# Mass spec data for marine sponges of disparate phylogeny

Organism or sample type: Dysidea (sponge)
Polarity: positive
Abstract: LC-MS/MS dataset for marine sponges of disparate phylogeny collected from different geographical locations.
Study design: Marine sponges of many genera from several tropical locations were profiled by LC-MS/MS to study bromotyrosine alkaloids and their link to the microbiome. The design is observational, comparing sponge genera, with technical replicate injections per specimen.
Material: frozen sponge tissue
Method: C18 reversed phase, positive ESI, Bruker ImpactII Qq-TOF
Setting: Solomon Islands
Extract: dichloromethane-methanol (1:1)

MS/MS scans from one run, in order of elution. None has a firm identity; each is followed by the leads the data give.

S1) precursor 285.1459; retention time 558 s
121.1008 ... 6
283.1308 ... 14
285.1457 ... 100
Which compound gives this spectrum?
Composition C16H22NaO3+; not identified further. Another ion of the same compound would help confirm this.

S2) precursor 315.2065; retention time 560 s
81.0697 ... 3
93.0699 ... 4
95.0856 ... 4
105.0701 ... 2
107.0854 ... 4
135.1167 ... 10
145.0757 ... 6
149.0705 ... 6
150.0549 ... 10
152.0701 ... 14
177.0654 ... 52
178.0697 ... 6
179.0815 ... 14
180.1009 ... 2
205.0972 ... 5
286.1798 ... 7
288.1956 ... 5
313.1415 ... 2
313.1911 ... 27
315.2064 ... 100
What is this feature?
Tentative composition C19H27N2O2+. (p = 0.65).
Fragment ions: 315.2064: C19H27N2O2+ (precursor); 288.1956: C18H26NO2+ (HCN lost); 286.1798: C18H24NO2+ (CH3N lost); 205.0972: C11H13N2O2+; 180.1009: C10H14NO2+; 179.0815: C9H11N2O2+; 177.0654: C9H9N2O2+; 152.0701: C8H10NO2+; 150.0549: C8H8NO2+; 149.0705: C8H9N2O+; 145.0757: C9H9N2+; 107.0854: C8H11+; 105.0701: C8H9+; 95.0856: C7H11+; 93.0699: C7H9+; 81.0697: C6H9+

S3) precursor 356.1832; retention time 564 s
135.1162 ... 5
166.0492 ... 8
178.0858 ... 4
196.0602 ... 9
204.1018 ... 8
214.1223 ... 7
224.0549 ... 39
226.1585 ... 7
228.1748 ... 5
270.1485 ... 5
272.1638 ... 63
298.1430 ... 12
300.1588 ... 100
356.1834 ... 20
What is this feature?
Tentative composition C19H27NNaO4+. Another ion of the same compound would help confirm this. (p = 0.57).
Fragment ions: 356.1834: C19H27NNaO4+ (precursor); 300.1588: C18H22NO3+ (CH5NaO lost); 272.1638: C17H22NO2+ (C2H5NaO2 lost); 270.1485: C17H20NO2+ (C2H7NaO2 lost); 228.1748: C16H22N+; 226.1585: C16H20N+; 214.1223: C14H16NO+; 204.1018: C12H14NO2+; 196.0602: C9H10NO4+; 178.0858: C10H12NO2+; 166.0492: C8H8NO3+

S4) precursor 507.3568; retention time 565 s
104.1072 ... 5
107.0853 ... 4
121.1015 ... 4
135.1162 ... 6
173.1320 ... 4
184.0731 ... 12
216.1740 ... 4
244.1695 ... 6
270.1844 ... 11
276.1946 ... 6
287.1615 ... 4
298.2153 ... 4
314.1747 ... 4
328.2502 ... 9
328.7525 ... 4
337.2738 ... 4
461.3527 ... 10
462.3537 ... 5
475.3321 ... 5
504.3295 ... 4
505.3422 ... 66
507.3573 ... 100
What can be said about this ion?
Likely formula C32H46N2O3 ([M+H]+, ion C32H47N2O3+).

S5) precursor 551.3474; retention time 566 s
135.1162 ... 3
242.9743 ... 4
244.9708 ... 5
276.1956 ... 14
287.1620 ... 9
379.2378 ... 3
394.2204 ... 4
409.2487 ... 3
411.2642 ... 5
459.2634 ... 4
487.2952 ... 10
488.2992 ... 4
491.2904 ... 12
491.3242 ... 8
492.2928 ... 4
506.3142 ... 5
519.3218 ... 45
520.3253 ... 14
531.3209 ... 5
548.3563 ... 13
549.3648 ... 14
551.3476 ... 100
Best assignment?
Losses from the precursor: CH4O to 519.3218.

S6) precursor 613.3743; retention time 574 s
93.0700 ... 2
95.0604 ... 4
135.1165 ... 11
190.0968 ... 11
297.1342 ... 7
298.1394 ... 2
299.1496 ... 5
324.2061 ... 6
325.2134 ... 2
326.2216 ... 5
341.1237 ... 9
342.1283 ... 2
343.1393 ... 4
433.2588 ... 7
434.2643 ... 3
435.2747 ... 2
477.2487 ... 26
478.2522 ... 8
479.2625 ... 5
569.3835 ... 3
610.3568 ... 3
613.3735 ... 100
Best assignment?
By mass alone: 95.0604 C5H7N2+, 93.0700 C7H9+.

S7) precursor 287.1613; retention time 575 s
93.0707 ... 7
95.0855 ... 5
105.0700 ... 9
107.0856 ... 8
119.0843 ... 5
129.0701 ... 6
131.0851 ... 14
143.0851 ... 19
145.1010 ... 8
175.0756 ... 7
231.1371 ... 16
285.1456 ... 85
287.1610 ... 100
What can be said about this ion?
Likely formula C16H24O3 ([M+Na]+, ion C16H24NaO3+).

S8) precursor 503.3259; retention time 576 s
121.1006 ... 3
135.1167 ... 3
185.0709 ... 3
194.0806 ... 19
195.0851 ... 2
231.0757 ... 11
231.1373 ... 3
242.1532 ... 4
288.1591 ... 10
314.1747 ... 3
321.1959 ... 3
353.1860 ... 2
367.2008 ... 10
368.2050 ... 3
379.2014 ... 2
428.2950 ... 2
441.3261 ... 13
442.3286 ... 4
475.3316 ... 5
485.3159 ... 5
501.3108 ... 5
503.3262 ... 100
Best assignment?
Losses from the precursor: H2O to 485.3159, CO to 475.3316, C2H5NO2 to 428.2950. Formula candidates: C32H43N2O3+ (score 0.89, explains 88%). The first would be C32H42N2O3 as [M+H]+. If C32H43N2O3+: fragments: 485.3159 C32H41N2O2+, 475.3316 C31H43N2O2+, 441.3261 C31H41N2+, 428.2950 C30H38NO+, 379.2014 C23H27N2O3+, 367.2008 C22H27N2O3+, 353.1860 C21H25N2O3+, 321.1959 C21H25N2O+, 314.1747 C19H24NO3+, 288.1591 C17H22NO3+, 242.1532 C16H20NO+, 231.1373 C15H19O2+, 231.0757 C12H11N2O3+, 194.0806 C10H12NO3+, 185.0709 C11H9N2O+.

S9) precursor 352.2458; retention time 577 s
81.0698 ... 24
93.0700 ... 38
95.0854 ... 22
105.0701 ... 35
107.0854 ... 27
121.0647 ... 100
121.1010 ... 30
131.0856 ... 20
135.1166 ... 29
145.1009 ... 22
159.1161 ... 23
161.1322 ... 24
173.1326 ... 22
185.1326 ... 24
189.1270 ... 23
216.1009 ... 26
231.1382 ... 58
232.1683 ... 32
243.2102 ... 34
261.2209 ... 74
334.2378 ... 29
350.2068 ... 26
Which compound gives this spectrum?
By mass alone: 159.1161 C12H15+, 145.1009 C11H13+, 131.0856 C10H11+, 121.0647 C8H9O+, 107.0854 C8H11+, 105.0701 C8H9+, 95.0854 C7H11+, 93.0700 C7H9+, 81.0698 C6H9+.

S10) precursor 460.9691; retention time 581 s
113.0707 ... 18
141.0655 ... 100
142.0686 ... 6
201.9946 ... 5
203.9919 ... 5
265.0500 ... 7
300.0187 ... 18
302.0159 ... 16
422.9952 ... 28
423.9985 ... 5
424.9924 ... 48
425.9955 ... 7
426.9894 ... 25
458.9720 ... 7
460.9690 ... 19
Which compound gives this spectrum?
Losses from the precursor: HCl to 424.9924. By mass alone: 141.0655 C6H9N2O2+, 113.0707 C5H9N2O+.

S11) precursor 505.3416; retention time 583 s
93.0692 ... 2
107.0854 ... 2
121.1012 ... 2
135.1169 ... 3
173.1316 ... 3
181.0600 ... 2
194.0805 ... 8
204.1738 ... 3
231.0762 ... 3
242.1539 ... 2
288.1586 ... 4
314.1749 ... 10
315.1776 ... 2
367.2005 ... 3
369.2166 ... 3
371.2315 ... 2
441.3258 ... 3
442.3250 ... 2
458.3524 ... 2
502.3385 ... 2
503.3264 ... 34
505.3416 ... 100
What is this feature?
Formula candidates: C32H45N2O3+ (score 0.52, explains 90%). The first would be C32H44N2O3 as [M+H]+. If C32H45N2O3+: assigned ions: 441.3258 C31H41N2+, 371.2315 C22H31N2O3+, 369.2166 C22H29N2O3+, 367.2005 C22H27N2O3+, 314.1749 C19H24NO3+, 288.1586 C17H22NO3+, 242.1539 C16H20NO+, 231.0762 C12H11N2O3+, 204.1738 C14H22N+, 194.0805 C10H12NO3+, 181.0600 C8H9N2O3+, 173.1316 C13H17+, 107.0854 C8H11+, 93.0692 C7H9+.

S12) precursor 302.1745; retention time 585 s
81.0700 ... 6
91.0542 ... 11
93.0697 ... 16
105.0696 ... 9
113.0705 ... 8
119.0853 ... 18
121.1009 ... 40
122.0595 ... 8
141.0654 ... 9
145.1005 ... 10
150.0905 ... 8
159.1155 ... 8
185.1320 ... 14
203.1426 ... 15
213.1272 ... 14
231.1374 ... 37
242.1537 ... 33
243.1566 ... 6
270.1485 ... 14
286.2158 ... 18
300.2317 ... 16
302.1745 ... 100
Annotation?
Tentative composition C18H24NO3+. (p = 0.79).
Fragment ions: 302.1745: C18H24NO3+ (precursor); 270.1485: C17H20NO2+ (CH4O lost); 242.1537: C16H20NO+ (C2H4O2 lost); 231.1374: C15H19O2+ (C3H5NO lost); 213.1272: C15H17O+ (C3H7NO2 lost); 203.1426: C14H19O+ (C4H5NO2 lost); 185.1320: C14H17+; 150.0905: C9H12NO+; 145.1005: C11H13+; 122.0595: C7H8NO+; 119.0853: C9H11+; 105.0696: C8H9+; 93.0697: C7H9+; 91.0542: C7H7+; 81.0700: C6H9+

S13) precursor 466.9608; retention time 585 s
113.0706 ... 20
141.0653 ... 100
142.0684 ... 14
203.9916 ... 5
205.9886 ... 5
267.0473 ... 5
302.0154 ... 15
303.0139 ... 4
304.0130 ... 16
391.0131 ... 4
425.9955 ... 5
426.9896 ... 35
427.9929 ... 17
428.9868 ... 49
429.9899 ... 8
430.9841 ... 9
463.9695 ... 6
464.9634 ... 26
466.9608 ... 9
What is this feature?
By mass alone: 141.0653 C6H9N2O2+, 113.0706 C5H9N2O+.

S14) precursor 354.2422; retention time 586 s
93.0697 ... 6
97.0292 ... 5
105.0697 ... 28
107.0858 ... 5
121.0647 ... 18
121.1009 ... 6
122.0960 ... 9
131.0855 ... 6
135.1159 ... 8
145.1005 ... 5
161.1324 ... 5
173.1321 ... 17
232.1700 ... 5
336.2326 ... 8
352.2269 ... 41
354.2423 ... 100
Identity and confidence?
Composition C23H32NO2+; not identified further. Class: Prenol lipids. (p = 1.00).
Fragment ions: 354.2423: C23H32NO2+ (precursor); 336.2326: C23H30NO+ (H2O lost); 232.1700: C15H22NO+; 173.1321: C13H17+; 161.1324: C12H17+; 145.1005: C11H13+; 131.0855: C10H11+; 122.0960: C8H12N+; 121.0647: C8H9O+; 107.0858: C8H11+; 105.0697: C8H9+; 97.0292: C5H5O2+; 93.0697: C7H9+

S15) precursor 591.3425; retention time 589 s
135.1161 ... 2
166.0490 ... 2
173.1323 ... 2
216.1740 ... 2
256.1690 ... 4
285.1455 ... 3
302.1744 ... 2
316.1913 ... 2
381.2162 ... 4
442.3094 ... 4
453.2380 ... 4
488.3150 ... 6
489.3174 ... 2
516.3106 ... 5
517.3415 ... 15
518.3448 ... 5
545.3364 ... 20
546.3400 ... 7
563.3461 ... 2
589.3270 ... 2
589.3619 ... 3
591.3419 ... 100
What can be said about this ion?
Losses from the precursor: CO to 563.3461, CH2O2 to 545.3364, C2H2O3 to 517.3415, C2H5NO2 to 516.3106. By mass alone: 173.1323 C13H17+.

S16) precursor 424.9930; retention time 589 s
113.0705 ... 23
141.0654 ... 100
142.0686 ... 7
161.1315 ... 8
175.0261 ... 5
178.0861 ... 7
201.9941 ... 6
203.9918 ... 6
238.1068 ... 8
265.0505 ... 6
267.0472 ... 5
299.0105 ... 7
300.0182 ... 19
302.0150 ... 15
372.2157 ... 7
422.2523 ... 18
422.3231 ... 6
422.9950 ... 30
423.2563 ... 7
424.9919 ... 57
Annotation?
By mass alone: 161.1315 C12H17+, 141.0654 C6H9N2O2+, 113.0705 C5H9N2O+.

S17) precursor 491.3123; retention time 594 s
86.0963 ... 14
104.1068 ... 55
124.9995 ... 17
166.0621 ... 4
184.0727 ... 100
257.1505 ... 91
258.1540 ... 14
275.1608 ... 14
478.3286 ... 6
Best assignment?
By mass alone: 104.1068 C5H14NO+, 86.0963 C5H12N+.

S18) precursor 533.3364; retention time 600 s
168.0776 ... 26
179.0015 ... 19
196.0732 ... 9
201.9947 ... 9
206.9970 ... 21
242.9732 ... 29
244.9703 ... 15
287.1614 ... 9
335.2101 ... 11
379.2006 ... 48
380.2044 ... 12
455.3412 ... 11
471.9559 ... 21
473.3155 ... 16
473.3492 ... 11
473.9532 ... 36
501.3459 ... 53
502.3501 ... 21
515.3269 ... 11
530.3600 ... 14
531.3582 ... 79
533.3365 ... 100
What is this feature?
Losses from the precursor: H2O to 515.3269, C2H4O2 to 473.3155.

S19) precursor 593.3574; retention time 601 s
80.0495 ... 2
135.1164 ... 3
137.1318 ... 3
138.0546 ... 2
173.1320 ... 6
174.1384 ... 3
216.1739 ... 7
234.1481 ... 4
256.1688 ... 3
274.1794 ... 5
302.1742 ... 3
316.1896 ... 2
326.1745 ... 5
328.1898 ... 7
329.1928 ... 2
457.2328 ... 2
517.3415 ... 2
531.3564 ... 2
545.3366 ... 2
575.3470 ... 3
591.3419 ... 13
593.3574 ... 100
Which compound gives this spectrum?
Losses from the precursor: H2O to 575.3470. Formula candidates: C35H49N2O6+ (score 0.87, explains 92%). If C35H49N2O6+: fragments: 575.3470 C35H47N2O5+, 545.3366 C34H45N2O4+, 531.3564 C34H47N2O3+, 517.3415 C33H45N2O3+, 457.2328 C25H33N2O6+, 328.1898 C20H26NO3+, 326.1745 C20H24NO3+, 316.1896 C19H26NO3+, 302.1742 C18H24NO3+, 274.1794 C17H24NO2+, 256.1688 C17H22NO+, 234.1481 C14H20NO2+, 216.1739 C15H22N+, 173.1320 C13H17+, 138.0546 C7H8NO2+, 137.1318 C10H17+, 80.0495 C5H6N+.

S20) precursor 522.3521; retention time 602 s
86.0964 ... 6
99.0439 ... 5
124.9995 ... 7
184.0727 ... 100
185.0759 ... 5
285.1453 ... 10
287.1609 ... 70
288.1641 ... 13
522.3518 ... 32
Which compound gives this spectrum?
Tentative composition C26H53NO7P+. (p = 0.51).
Fragment ions: 522.3518: C26H53NO7P+ (precursor); 287.1609: C11H28O6P+; 285.1453: C11H26O6P+; 184.0727: C5H15NO4P+; 124.9995: C2H6O4P+; 99.0439: C5H7O2+; 86.0964: C5H12N+

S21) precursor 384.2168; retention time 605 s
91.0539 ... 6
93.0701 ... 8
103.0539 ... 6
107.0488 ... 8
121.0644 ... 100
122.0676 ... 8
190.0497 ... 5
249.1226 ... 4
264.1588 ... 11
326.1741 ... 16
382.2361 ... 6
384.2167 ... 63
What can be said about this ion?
Formula candidates: C23H30NO4+ (score 0.86, explains 78%). The first would be C23H29NO4 as [M+H]+. If C23H30NO4+: main product ions: 326.1741 C20H24NO3+, 264.1588 C15H22NO3+, 190.0497 C10H8NO3+, 121.0644 C8H9O+, 107.0488 C7H7O+, 103.0539 C8H7+, 93.0701 C7H9+, 91.0539 C7H7+.

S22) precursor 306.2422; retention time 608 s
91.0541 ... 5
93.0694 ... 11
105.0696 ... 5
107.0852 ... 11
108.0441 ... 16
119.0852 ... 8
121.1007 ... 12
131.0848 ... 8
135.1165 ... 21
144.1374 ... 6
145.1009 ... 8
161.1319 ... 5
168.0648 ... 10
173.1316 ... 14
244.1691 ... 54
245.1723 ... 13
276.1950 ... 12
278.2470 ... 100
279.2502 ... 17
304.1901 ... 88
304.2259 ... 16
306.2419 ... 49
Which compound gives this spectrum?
Tentative composition C19H32NO2+. (p = 0.67).
Fragment ions: 306.2419: C19H32NO2+ (precursor); 278.2470: C18H32NO+ (CO lost); 276.1950: C17H26NO2+ (C2H6 lost); 244.1691: C16H22NO+ (C3H10O lost); 173.1316: C13H17+; 161.1319: C12H17+; 145.1009: C11H13+; 144.1374: C8H18NO+; 131.0848: C10H11+; 119.0852: C9H11+; 108.0441: C6H6NO+; 107.0852: C8H11+; 105.0696: C8H9+; 93.0694: C7H9+; 91.0541: C7H7+
